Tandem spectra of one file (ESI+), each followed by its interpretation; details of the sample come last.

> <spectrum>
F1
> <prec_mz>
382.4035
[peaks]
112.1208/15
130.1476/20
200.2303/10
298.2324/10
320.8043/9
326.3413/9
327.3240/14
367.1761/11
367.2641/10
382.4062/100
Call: Tentative composition C25H52NO+. This scan alone may not settle the call. Retention 9.6 min.

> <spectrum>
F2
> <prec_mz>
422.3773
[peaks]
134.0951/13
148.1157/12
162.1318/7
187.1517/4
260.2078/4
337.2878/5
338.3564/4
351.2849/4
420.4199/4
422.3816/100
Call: Tentative composition C30H48N+. Retention 9.5 min.

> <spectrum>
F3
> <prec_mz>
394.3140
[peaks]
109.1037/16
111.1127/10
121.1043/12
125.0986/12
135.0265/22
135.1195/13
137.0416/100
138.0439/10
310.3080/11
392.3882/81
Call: Not annotated. Retention 8.9 min.

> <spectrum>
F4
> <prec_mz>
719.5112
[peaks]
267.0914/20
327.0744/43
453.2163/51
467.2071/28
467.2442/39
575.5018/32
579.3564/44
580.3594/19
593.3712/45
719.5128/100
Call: Unassigned. Retention 9.1 min.

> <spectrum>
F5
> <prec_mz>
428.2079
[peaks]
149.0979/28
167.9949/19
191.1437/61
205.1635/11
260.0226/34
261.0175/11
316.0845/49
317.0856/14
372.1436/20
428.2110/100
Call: Likely formula C25H33NOS2 ([M+H]+, ion C25H34NOS2+). Class: Benzothiazoles. Retention 8.6 min.
Peak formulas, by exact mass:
- 167.9949 C7H6NS2+
- 191.1437 C13H19O+
- 205.1635 C11H25OS+
- 316.0845 C17H18NOS2+
- 372.1436 C21H26NOS2+ loss of C4H8
- 428.2110 C25H34NOS2+ (precursor)

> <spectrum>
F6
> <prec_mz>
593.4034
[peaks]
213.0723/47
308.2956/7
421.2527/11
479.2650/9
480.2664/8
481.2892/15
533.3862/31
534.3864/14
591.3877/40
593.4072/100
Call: [M+Na]+ of C32H58O8; best candidate, uncertain: tris(2-ethylhexyl) 2-acetyloxypropane-1,2,3-tricarboxylate, CCCCC(CC)COC(=O)CC(CC(=O)OCC(CC)CCCC)(OC(C)=O)C(=O)OCC(CC)CCCC. This scan alone may not settle the call. Retention 8.7 min.
Possible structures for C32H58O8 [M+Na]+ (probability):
- 53% tris(2-ethylhexyl) 2-acetyloxypropane-1,2,3-tricarboxylate, CCCCC(CC)COC(=O)CC(CC(=O)OCC(CC)CCCC)(OC(C)=O)C(=O)OCC(CC)CCCC
- 5% CC(=O)OC(CC(=O)OCCCCCC(C)C)(CC(=O)OCCCCCC(C)C)C(=O)OCCCCCC(C)C
- 42% none of these
Peak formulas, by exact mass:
- 213.0723 C8H14NaO5+
- 421.2527 C22H38NaO6+
- 479.2650 C24H40NaO8+
- 533.3862 C32H53O6+ loss of H5NaO2
- 593.4072 C32H58NaO8+ (precursor)

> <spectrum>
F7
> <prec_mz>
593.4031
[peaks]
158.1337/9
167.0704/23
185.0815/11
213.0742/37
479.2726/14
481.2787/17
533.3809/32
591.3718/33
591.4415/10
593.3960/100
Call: Precursor loses C2H4O2 to 533.3809. Retention 8.7 min.

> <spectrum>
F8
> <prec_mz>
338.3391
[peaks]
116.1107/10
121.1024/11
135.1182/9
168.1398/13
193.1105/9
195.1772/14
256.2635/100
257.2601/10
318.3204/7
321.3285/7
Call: [M+H]+ of C22H43NO; a weak lead is N-cyclohexylhexadecanamide, CCCCCCCCCCCCCCCC(=O)NC1CCCCC1 or something close to it. Class: Fatty Acyls. This scan alone may not settle the call. Retention 9.1 min.
Possible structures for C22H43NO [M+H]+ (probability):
- 70% N-cyclohexylhexadecanamide, CCCCCCCCCCCCCCCC(=O)NC1CCCCC1
- 30% none of these
Peak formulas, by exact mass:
- 121.1024 C9H13+
- 256.2635 C16H34NO+ loss of C6H10

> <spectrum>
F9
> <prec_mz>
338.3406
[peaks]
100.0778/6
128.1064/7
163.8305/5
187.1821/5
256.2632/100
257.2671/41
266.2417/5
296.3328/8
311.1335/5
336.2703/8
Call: Likely formula C22H43NO ([M+H]+, ion C22H44NO+). This scan alone may not settle the call. Retention 9.2 min.
Peak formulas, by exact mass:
- 128.1064 C7H14NO+
- 256.2632 C16H34NO+ loss of C6H10
- 296.3328 C20H42N+ loss of C2H2O

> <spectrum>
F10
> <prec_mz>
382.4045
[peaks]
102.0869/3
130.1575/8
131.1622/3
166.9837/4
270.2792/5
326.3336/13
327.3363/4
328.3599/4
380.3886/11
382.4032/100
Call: Ion formula C25H52NO+; adduct and structure open. This scan alone may not settle the call. Retention 9.5 min.

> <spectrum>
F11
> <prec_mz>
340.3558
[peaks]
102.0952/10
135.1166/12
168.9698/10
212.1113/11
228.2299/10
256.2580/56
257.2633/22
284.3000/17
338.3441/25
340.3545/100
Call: Tentative composition C22H46NO+. Retention 9.0 min.

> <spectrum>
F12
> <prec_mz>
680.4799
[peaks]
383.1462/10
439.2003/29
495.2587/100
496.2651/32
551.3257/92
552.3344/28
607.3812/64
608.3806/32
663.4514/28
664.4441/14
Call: Tentative composition C42H67NO4P+. Class: Organic phosphoric acids and derivatives. Retention 10.4 min.
Peak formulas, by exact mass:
- 439.2003 C26H32O4P+
- 496.2651 C29H39NO4P+
- 551.3257 C34H48O4P+
- 608.3806 C37H55NO4P+ loss of C5H12
- 663.4514 C42H64O4P+ loss of NH3
- 664.4441 C41H63NO4P+ loss of CH4

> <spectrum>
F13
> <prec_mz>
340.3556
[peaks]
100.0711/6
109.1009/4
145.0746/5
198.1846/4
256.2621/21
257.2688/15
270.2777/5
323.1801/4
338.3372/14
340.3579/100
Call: Tentative composition C22H46NO+. This scan alone may not settle the call. Retention 9.0 min.

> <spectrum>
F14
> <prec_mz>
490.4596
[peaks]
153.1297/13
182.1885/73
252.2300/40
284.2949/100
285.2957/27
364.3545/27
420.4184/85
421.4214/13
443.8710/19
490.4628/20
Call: Unknown. Retention 9.3 min.

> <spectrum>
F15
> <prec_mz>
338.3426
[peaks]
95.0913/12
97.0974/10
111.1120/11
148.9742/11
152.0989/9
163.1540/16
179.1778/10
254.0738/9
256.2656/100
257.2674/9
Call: Tentative composition C22H44NO+. This scan alone may not settle the call. Retention 9.3 min.

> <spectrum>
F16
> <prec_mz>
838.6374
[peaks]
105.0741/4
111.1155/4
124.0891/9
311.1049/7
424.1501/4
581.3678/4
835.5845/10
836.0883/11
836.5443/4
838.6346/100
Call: Tentative composition C46H89NNaO10+. Another ion of the same compound would help confirm this. Retention 9.9 min.

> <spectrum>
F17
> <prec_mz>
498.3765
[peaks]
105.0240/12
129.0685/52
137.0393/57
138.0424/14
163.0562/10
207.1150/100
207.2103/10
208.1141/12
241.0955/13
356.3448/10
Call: No annotation. Retention 9.4 min.

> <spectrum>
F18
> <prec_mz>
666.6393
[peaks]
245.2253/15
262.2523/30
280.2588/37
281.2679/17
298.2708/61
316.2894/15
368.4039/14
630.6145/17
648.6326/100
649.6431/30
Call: Likely formula C42H83NO4 ([M+H]+, ion C42H84NO4+). Retention 9.3 min.
Peak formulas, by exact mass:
- 245.2253 C18H29+
- 262.2523 C18H32N+
- 630.6145 C42H80NO2+ loss of 2 H2O
- 648.6326 C42H82NO3+ loss of H2O

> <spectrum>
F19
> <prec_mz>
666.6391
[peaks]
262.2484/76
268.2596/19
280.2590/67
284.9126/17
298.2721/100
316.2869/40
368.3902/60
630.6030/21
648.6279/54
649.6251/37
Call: Likely formula C42H83NO4 ([M+H]+, ion C42H84NO4+). Some main peaks are unassigned, so the spectrum may be mixed. Retention 9.3 min.

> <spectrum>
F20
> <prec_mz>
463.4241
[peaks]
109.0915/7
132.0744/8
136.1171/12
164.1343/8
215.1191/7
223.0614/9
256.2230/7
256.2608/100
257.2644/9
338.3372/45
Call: Tentative composition C29H55N2O2+. This scan alone may not settle the call. Some main peaks are unassigned, so the spectrum may be mixed. Retention 9.2 min.

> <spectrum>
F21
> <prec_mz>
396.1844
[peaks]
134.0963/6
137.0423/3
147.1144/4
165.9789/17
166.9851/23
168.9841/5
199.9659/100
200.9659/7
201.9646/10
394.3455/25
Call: Tentative composition C21H34NS3+. This scan alone may not settle the call. Some main peaks are unassigned, so the spectrum may be mixed. Retention 9.1 min.

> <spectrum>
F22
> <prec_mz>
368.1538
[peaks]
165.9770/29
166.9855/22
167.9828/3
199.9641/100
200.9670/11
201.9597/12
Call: Tentative composition C19H30NS3+. Retention 8.7 min.

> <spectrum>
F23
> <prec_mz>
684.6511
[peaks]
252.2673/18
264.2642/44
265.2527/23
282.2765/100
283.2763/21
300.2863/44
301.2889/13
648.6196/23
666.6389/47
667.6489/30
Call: Ion formula C42H86NO5+; adduct and structure open. This scan alone may not settle the call. Retention 9.3 min.

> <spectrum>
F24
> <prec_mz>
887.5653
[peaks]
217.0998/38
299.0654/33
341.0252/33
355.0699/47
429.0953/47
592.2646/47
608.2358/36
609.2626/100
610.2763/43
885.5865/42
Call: Tentative composition C55H75N4O6+. Retention 10.0 min.
Possible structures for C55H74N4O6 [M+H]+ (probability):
- 19% Bacteriochlorophyll B, CC=C1c2cc3[nH]c4c(c3C)C(=O)C(C(=O)OC)c4c3nc(cc4[nH]c(cc(n2)C1C)c(C(C)=O)c4C)C(C)C3CCC(=O)OCC=C(C)CCCC(C)CCCC(C)CCCC(C)C
- 5% C=Cc1c(C)c2cc3nc(c4c5[nH]c(cc6nc(cc1[nH]2)C(C)=C6CC)c(C)c5C(=O)C4C(=O)OC)C(CCC(=O)OCC=C(C)CCCC(C)CCC(O)C(C)CCCC(C)C)C3C
- 76% none of these
Peak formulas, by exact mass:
- 217.0998 C17H13+
- 299.0654 C15H11N2O5+
- 592.2646 C37H38NO6+

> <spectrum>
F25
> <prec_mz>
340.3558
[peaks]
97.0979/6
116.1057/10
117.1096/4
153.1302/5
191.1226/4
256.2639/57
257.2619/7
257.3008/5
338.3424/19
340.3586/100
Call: Likely formula C22H45NO ([M+H]+, ion C22H46NO+). Retention 9.0 min.
Possible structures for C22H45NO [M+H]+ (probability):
- 37% N-hexylhexadecanamide, CCCCCCCCCCCCCCCC(=O)NCCCCCC
- 63% none of these
Peak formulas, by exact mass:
- 116.1057 C6H14NO+
- 256.2639 C16H34NO+ loss of C6H12
- 340.3586 C22H46NO+ (precursor)

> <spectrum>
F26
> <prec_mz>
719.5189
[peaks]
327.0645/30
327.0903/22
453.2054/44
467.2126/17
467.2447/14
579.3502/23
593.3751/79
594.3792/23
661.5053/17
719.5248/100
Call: Tentative composition C39H76O9P+. This scan alone may not settle the call. Some main peaks are unassigned, so the spectrum may be mixed. Retention 9.7 min.

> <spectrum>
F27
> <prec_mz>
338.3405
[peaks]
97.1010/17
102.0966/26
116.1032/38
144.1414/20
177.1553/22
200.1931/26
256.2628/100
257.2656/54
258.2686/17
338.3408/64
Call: Tentative composition C22H44NO+. Some main peaks are unassigned, so the spectrum may be mixed. Retention 9.0 min.

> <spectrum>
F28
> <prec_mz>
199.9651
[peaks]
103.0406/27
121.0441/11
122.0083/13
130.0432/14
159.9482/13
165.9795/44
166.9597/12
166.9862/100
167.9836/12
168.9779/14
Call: Tentative composition C7H6NS3+. The call may need more than this one scan. Retention 8.6 min.
Possible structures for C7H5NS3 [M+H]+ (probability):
- 27% 2-(disulfanyl)-1,3-benzothiazole, SSc1nc2ccccc2s1
- 73% none of these

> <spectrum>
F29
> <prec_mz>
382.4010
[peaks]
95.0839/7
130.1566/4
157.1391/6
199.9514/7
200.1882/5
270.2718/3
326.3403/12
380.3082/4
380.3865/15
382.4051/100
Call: Tentative composition C25H52NO+. This scan alone may not settle the call. Retention 9.5 min.

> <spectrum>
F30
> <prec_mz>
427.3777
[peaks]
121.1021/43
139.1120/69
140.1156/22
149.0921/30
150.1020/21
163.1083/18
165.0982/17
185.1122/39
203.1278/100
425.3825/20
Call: Likely formula C26H50O4 ([M+H]+, ion C26H51O4+). Some main peaks are unassigned, so the spectrum may be mixed. Retention 9.2 min.

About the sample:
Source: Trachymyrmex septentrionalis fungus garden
Instrument: maXis
This injection: latitude and longitude as deposited: 33.08 N, 81.77 W; method: reverse phase C18, ESI positive, maXis Q-TOF; extract: dichloromethane-methanol 2:1; material: fungus garden
Dataset: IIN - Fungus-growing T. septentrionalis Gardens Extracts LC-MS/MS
